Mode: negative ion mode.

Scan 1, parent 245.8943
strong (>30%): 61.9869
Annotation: Likely inorganic or metal-containing ion. This scan alone may not settle the call. tR 21 s. Collision energy 60.

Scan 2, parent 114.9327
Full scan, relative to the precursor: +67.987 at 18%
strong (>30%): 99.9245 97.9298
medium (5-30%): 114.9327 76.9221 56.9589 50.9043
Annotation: Likely inorganic or metal-containing ion. tR 17 s. Collision energy 60.

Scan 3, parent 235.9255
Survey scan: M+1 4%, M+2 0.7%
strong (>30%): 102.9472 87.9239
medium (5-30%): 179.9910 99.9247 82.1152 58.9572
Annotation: Likely inorganic or metal-containing ion. tR 10 s. Collision energy 60.

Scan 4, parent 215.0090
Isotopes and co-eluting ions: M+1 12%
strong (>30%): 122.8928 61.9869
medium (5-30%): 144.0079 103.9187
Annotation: Likely inorganic or metal-containing ion. tR 17 s. Collision energy 60.

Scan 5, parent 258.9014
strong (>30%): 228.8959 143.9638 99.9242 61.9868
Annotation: Likely inorganic or metal-containing ion. tR 14 s. Collision energy 60.

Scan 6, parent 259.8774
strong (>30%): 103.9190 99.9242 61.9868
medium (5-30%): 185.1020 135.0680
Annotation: Likely inorganic or metal-containing ion. tR 14 s. Collision energy 60.

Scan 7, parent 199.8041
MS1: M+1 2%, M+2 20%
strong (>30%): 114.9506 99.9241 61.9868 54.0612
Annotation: Likely inorganic or metal-containing ion. This scan alone may not settle the call. tR 25 s. Collision energy 60.

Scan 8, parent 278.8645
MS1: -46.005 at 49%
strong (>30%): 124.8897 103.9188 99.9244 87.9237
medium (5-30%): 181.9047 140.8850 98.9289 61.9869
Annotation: Likely inorganic or metal-containing ion. tR 25 s. Collision energy 60.

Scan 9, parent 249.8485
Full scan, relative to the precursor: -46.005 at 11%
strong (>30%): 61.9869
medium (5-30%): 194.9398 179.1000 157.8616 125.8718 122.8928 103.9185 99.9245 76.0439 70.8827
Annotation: Likely inorganic or metal-containing ion. tR 21 s. Collision energy 60.

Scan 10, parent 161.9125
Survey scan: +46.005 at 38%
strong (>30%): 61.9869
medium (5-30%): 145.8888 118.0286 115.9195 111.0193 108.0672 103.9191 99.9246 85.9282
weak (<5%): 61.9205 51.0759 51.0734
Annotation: Likely inorganic or metal-containing ion. tR 4 s. Collision energy 60.

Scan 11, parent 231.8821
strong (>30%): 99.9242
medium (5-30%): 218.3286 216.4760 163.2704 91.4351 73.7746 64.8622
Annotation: Likely inorganic or metal-containing ion. This scan alone may not settle the call. tR 15 s. Collision energy 60.

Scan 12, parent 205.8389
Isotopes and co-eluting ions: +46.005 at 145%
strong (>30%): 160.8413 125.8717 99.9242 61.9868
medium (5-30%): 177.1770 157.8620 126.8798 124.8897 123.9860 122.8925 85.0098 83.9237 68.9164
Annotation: Likely inorganic or metal-containing ion. tR 14 s. Collision energy 60.

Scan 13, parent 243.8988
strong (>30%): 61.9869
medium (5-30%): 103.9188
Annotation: Likely inorganic or metal-containing ion. This scan alone may not settle the call. tR 19 s. Collision energy 60.

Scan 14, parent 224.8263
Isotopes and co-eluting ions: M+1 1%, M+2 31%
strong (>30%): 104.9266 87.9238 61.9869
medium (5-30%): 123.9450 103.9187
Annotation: Likely inorganic or metal-containing ion. tR 23 s. Collision energy 60.

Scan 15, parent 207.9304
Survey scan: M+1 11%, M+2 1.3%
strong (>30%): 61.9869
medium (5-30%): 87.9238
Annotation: Likely inorganic or metal-containing ion. tR 21 s. Collision energy 60.

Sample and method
Species: Rattus norvegicus
MS platform: Thermo Q Exactive Orbitrap
Material: feces
Time: 2 weeks
Dose: 100 mg/kg body weight
Health: CCl4-induced liver fibrosis
Sample metadata: chromatography: Reversed phase; ACQUITY UPLC HSS T3 (100 x 2.1mm, 1.8um); sample source: Sily
Study: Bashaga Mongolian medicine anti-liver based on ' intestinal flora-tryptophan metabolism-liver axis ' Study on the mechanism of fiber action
